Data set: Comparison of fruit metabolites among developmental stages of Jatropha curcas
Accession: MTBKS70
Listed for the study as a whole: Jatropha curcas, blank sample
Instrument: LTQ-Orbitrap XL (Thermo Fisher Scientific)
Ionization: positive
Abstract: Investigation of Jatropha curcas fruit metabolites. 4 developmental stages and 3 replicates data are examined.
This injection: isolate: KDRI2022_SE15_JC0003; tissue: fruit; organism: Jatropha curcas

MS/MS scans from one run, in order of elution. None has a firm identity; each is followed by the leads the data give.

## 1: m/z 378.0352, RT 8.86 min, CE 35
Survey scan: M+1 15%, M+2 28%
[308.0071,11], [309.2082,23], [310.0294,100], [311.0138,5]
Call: Reads as inorganic or metal-containing ion. A better scan would help confirm this. Estimated probability 0.78.

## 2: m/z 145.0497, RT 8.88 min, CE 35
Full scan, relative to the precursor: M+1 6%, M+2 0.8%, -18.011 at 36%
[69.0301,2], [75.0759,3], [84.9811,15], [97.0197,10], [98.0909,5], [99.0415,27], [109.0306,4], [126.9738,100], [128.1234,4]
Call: Best ion formula, uncertain: C6H9O4+. A better scan would help confirm this. Some main peaks are unassigned, so the spectrum may be mixed.

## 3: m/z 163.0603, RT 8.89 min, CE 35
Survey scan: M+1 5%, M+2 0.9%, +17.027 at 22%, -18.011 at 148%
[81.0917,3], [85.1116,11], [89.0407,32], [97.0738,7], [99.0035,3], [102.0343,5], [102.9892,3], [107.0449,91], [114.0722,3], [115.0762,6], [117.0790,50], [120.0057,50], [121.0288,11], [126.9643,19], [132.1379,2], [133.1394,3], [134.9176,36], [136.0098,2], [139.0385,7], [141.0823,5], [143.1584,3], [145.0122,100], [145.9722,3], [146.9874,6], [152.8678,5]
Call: Best ion formula, uncertain: C6H11O5+. Another ion of the same compound would help confirm this. Some main peaks are unassigned, so the spectrum may be mixed.

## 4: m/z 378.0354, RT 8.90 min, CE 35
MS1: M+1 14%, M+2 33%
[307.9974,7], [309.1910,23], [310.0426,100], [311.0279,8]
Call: Reads as inorganic or metal-containing ion. A better scan would help confirm this. Estimated probability 0.78.

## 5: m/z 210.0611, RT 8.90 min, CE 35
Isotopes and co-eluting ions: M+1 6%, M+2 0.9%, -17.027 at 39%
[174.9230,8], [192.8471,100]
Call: Reads as inorganic or metal-containing ion. A better scan would help confirm this. Estimated probability 0.78.

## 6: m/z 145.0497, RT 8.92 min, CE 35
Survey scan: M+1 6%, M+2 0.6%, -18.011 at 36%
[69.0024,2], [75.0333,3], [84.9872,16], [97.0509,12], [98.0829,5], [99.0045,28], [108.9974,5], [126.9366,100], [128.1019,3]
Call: Best ion formula, uncertain: C6H9O4+. A better scan would help confirm this. Some main peaks are unassigned, so the spectrum may be mixed.

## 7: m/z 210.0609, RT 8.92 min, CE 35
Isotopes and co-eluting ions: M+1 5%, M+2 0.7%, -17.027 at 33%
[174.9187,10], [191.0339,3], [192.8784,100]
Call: Reads as inorganic or metal-containing ion. A better scan would help confirm this. Estimated probability 0.78.

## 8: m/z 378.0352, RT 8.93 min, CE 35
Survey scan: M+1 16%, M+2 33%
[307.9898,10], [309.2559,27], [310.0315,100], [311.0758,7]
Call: Reads as inorganic or metal-containing ion. A better scan would help confirm this. Estimated probability 0.78.

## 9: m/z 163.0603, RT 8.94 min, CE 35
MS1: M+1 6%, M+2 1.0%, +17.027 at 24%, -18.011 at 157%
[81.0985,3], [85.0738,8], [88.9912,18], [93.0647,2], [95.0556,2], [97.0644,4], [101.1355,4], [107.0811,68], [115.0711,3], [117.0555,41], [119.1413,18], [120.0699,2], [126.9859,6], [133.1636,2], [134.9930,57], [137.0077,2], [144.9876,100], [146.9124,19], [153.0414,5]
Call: Best ion formula, uncertain: C6H11O5+. Another ion of the same compound would help confirm this. Some main peaks are unassigned, so the spectrum may be mixed.

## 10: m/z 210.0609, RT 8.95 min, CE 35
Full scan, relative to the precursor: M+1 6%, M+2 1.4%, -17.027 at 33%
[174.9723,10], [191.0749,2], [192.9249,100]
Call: Reads as inorganic or metal-containing ion. A better scan would help confirm this. Estimated probability 0.78.

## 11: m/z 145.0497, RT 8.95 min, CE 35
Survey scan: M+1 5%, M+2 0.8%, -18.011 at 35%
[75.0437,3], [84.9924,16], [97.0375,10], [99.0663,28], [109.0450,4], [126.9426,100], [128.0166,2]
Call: Best ion formula, uncertain: C6H9O4+. A better scan would help confirm this. Some main peaks are unassigned, so the spectrum may be mixed.

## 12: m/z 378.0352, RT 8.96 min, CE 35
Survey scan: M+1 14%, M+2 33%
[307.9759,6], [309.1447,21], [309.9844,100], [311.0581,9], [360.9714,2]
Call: Reads as inorganic or metal-containing ion. Estimated probability 0.80.

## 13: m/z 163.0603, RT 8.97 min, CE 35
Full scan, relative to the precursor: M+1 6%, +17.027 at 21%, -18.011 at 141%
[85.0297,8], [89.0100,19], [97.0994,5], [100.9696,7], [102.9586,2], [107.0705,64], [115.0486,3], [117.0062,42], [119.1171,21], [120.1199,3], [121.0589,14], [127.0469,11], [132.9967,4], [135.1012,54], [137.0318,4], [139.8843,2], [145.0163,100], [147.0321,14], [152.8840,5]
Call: Best ion formula, uncertain: C6H11O5+. Another ion of the same compound would help confirm this. Some main peaks are unassigned, so the spectrum may be mixed.

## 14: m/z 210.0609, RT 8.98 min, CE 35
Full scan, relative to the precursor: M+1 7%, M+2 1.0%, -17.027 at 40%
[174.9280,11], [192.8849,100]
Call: Reads as inorganic or metal-containing ion. A better scan would help confirm this. Estimated probability 0.78.

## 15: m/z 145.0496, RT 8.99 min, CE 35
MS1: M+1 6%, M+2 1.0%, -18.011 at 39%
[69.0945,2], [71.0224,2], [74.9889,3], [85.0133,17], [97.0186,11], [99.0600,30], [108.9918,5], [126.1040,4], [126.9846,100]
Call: Best ion formula, uncertain: C6H9O4+. A better scan would help confirm this. Some main peaks are unassigned, so the spectrum may be mixed.
